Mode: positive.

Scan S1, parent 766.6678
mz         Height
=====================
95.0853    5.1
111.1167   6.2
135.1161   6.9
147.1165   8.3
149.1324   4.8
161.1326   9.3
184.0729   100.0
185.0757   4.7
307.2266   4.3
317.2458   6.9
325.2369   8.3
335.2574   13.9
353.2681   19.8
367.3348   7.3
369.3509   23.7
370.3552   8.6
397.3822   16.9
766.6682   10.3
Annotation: Small ions: 161.1326 C12H17+, 147.1165 C11H15+, 111.1167 C8H15+, 95.0853 C7H11+. Observed at 19.2 min.

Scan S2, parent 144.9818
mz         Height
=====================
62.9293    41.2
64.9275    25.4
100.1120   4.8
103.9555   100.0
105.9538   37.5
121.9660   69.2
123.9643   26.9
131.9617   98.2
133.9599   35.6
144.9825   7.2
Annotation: Likely inorganic or metal-containing ion. (p = 0.80). Observed at 20.3 min.

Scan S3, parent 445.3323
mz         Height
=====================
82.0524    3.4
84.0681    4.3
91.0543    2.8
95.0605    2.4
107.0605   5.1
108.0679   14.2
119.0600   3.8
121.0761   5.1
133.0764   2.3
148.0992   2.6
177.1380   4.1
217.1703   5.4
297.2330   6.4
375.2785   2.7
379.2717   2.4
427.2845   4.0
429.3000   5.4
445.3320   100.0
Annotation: Small ions: 119.0600 C7H7N2+, 95.0605 C5H7N2+, 91.0543 C7H7+. Commonly read as 91.0543 (benzyl or tropylium), though other structures fit. Tentative formulas, best first: C29H41N4+ 0.10. Observed at 21.7 min.

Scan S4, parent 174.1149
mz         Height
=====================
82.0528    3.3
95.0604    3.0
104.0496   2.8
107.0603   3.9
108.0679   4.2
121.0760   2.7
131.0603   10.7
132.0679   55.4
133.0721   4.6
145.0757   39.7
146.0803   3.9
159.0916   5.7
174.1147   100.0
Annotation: Small ions: 104.0496 C7H6N+, 95.0604 C5H7N2+. Observed at 21.7 min.

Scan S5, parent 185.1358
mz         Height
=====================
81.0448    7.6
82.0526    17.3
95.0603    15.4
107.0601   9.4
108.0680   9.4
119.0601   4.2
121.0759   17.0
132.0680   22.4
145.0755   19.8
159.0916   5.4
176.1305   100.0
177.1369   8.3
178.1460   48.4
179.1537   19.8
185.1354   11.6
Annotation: Unknown. Observed at 21.7 min.

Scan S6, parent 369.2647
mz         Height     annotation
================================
132.0681   5.6
145.0761   6.0
301.2274   75.8       C19H29N2O+
302.2310   17.8
351.2540   67.6       C22H31N4+
352.2568   15.5
353.2678   5.2
355.2864   3.3
367.2490   8.3
369.2647   100.0      precursor
Annotation: Ion formula probably C22H33N4O+. (p = 0.66). Observed at 21.7 min.
Structure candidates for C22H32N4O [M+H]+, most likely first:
OC(CCCCCCCCCCCc1nc2ccccc2[nH]1)c1ncc[nH]1 (in silico): 0.15
none of these: 0.85

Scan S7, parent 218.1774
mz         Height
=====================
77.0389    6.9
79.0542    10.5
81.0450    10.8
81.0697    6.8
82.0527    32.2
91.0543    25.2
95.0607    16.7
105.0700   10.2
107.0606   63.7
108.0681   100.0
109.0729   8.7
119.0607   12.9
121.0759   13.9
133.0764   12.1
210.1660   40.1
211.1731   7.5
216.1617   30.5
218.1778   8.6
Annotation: Unassigned. Observed at 21.8 min.

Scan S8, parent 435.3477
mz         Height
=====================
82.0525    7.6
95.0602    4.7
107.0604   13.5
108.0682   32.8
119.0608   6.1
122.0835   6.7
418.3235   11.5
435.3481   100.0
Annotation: Mass differences fit NH3 to 418.3235. Tentative formulas, best first: C28H43N4+ 0.83; C25H47N4S+ 0.14. If right, neutral C28H42N4, [M+H]+. If C28H43N4+: fragments: 418.3235 C28H40N3+, 119.0608 C7H7N2+, 107.0604 C6H7N2+, 95.0602 C5H7N2+. Observed at 21.8 min.

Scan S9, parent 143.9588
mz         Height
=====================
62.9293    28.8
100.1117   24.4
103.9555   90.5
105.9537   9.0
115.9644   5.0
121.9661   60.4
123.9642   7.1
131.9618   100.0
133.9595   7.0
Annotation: Likely inorganic or metal-containing ion. (p = 0.80). Observed at 21.8 min.

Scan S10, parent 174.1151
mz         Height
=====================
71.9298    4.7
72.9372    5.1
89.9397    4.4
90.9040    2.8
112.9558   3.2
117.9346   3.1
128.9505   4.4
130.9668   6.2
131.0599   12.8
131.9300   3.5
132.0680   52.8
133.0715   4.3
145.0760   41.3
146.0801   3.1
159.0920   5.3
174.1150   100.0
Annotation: Small ions: 131.0599 C8H7N2+. Observed at 23.9 min.

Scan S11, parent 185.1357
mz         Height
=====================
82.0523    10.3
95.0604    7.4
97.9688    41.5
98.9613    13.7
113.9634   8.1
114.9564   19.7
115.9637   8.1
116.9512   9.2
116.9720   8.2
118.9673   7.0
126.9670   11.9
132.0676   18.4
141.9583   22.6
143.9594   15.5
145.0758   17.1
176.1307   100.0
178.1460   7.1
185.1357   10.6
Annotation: No annotation. Observed at 23.9 min.

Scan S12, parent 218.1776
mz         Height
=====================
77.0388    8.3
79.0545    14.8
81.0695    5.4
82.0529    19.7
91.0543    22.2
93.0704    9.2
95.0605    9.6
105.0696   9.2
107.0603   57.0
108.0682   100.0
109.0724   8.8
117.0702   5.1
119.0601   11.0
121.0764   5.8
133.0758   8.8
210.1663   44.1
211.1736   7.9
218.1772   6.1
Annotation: Not annotated. Observed at 24.0 min.

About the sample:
Species: Spongionella (sponge)
Extract: dichloromethane-methanol (1:1)
Material: frozen sponge tissue
Setting: Solomon Islands
Method: C18 reversed phase, positive ESI, Bruker ImpactII Qq-TOF
Study: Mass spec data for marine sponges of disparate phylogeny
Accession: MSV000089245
